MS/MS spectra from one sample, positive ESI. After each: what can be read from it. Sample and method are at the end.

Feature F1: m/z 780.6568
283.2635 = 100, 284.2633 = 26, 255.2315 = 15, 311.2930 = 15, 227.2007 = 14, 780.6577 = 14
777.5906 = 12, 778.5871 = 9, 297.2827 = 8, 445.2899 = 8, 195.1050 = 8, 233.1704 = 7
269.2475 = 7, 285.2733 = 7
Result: No annotation. RT = 592 s

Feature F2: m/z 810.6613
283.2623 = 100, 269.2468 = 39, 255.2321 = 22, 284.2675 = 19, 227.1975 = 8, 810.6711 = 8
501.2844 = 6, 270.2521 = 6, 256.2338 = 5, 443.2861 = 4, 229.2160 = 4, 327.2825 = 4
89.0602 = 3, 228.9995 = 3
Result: Likely formula C44H88O11 ([M+NH4]+, ion C44H92NO11+). This scan alone may not settle the call. RT = 574 s.
Annotated peaks: m/z 810.6711 precursor; m/z 283.2623 C18H35O2+; m/z 269.2468 C17H33O2+; m/z 255.2321 C16H31O2+
Candidates for C44H88O11 [M+NH4]+, with the chance of each: CCCCCCCCCCCCCC(=O)OCCOCCOCCOCCOCCOCCOCCOCCOCCOCCCCCCCCCCCC (in silico) (10%); CCCCCCCCCCCCCCOCCOCCOCCOCCOCCOCCOCCOCCOCCOC(=O)CCCCCCCCCCC (in silico) (5%); other (85%)

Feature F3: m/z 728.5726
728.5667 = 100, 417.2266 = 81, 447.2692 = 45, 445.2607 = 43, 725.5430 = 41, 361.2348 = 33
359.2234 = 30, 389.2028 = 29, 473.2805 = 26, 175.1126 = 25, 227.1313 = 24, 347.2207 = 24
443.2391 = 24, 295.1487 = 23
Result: Unknown. RT = 582 s

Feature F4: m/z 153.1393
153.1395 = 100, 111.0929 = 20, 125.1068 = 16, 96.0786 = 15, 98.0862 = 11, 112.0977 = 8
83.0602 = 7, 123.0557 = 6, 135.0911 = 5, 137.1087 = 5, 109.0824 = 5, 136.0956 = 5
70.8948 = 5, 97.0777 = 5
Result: Composition C9H17N2+; not identified further. This scan alone may not settle the call. RT = 597 s

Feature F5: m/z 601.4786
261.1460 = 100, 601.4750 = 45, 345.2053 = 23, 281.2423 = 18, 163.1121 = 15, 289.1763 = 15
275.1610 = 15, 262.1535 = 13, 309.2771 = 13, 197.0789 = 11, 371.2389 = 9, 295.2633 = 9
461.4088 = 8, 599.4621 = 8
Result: Low-mass fragments fit 163.1121 C11H15O+. RT = 581 s

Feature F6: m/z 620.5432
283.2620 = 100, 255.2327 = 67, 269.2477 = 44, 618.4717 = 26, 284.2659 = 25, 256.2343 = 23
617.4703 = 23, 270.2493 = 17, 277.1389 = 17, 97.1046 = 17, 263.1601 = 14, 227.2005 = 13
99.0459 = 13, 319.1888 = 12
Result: Formula candidates: C35H74NO7+ (46% of fragment height). RT = 575 s

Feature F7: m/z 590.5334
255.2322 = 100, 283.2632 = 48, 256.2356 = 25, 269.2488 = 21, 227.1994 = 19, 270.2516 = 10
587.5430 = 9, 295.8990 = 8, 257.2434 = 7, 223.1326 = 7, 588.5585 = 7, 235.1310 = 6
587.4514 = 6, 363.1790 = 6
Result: Tentative composition C34H72NO6+. This scan alone may not settle the call. RT = 595 s.
Annotated peaks: m/z 283.2632 C18H35O2+; m/z 269.2488 C17H33O2+; m/z 255.2322 C16H31O2+; m/z 227.1994 C14H27O2+; m/z 223.1326 C13H19O3+

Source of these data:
Organism: Homo sapiens
Mass spectrometer: maXis
Treatment: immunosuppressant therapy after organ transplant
Time: clinic visit
Material: face skin swab
Method: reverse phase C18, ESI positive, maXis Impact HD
Side: Left
Extract: methanol 100%
Clinical group: transplant recipients, chronic illness
Dataset: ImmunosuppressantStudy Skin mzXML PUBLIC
